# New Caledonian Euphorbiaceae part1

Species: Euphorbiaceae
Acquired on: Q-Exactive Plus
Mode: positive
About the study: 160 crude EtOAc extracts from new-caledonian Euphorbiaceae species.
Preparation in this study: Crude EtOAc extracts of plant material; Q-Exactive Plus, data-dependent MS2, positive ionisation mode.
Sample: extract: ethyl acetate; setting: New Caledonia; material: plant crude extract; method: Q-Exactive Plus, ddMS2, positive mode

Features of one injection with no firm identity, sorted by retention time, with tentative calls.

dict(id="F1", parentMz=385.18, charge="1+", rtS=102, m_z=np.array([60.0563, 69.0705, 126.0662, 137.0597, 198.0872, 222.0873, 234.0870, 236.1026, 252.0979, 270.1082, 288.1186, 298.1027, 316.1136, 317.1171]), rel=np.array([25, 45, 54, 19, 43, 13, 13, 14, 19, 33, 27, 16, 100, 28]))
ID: Small ions: 126.0662 C5H8N3O+, 69.0705 C5H9+.

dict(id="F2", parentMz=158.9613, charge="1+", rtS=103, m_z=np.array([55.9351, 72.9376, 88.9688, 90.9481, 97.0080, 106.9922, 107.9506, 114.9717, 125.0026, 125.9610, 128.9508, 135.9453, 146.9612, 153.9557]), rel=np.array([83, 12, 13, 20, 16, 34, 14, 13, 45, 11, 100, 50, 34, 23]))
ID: Reads as inorganic or metal-containing ion.

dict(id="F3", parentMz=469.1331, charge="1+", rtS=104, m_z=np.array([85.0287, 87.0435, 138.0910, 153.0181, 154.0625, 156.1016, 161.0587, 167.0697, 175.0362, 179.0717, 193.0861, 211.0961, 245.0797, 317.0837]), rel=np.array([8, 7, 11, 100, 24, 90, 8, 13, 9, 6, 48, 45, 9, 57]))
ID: Small ions: 156.1016 C8H14NO2+, 138.0910 C8H12NO+, 85.0287 C4H5O2+.

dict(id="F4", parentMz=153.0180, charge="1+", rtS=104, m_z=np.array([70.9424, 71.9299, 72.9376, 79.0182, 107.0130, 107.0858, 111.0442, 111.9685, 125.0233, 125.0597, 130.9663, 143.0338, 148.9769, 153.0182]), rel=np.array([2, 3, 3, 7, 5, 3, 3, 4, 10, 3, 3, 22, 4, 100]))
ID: Small ions: 125.0233 C6H5O3+, 79.0182 C5H3O+.

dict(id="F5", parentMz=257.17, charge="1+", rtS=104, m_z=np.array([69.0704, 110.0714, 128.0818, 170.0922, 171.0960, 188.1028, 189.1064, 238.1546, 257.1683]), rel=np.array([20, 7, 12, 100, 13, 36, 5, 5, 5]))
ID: Small ions: 170.0922 C7H12N3O2+, 69.0704 C5H9+.

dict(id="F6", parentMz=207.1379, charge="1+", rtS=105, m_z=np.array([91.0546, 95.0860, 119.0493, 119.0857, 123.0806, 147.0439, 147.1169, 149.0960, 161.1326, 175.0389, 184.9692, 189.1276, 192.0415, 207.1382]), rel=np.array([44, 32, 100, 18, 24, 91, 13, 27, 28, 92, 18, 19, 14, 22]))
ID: Small ions: 161.1326 C12H17+, 149.0960 C10H13O+, 147.1169 C11H15+, 123.0806 C8H11O+, 119.0857 C9H11+, 95.0860 C7H11+, 91.0546 C7H7+. Commonly read as 91.0546 (benzyl or tropylium), though other structures fit.

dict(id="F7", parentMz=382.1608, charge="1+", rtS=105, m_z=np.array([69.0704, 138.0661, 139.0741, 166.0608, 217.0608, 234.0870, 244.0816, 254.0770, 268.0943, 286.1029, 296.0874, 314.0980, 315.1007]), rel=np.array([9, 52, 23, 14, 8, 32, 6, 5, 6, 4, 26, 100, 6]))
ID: Small ions: 166.0608 C7H8N3O2+, 138.0661 C6H8N3O+, 69.0704 C5H9+.

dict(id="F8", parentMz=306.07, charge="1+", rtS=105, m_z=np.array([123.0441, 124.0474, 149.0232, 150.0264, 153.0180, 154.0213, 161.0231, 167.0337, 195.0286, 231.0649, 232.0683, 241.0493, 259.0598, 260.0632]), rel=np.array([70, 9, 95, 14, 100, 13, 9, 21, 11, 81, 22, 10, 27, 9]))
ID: Small ions: 123.0441 C7H7O2+.

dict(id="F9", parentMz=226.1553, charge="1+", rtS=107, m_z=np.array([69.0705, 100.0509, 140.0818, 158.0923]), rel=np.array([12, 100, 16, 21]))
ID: Small ions: 158.0923 C6H12N3O2+, 140.0818 C6H10N3O+, 100.0509 C3H6N3O+, 69.0705 C5H9+.

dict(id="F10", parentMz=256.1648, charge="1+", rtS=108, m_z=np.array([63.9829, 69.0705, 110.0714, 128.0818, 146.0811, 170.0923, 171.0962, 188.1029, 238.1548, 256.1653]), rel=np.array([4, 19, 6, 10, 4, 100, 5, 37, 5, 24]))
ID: Small ions: 170.0923 C7H12N3O2+, 128.0818 C5H10N3O+, 110.0714 C5H8N3+, 69.0705 C5H9+.

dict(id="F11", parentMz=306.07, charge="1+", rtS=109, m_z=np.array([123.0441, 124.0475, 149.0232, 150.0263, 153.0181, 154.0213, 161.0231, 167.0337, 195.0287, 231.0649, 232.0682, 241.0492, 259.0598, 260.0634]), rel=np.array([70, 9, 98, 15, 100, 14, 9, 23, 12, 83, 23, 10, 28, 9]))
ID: Small ions: 123.0441 C7H7O2+.

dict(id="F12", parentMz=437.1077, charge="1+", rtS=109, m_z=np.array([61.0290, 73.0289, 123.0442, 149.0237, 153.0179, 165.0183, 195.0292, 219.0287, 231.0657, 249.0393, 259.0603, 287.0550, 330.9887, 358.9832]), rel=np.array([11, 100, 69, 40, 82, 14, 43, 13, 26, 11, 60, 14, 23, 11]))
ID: Small ions: 123.0442 C7H7O2+, 73.0289 C3H5O2+.

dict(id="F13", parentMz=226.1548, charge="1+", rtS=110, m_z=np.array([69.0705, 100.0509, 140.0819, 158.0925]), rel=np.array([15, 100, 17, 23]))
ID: Small ions: 158.0925 C6H12N3O2+, 140.0819 C6H10N3O+, 100.0509 C3H6N3O+.

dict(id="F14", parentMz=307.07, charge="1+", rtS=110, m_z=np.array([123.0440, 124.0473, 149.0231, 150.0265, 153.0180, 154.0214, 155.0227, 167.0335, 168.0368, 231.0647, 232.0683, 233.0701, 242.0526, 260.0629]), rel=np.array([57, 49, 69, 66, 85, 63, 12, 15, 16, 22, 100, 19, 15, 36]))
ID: Small ions: 149.0231 C8H5O3+, 123.0440 C7H7O2+. Commonly read as 149.0231 (phthalate), though other structures fit.

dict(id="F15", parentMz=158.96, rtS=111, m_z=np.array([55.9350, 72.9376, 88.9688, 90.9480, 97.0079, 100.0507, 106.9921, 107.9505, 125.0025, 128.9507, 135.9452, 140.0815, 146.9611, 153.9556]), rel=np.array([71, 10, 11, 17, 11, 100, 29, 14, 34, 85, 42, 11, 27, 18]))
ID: Reads as inorganic or metal-containing ion.
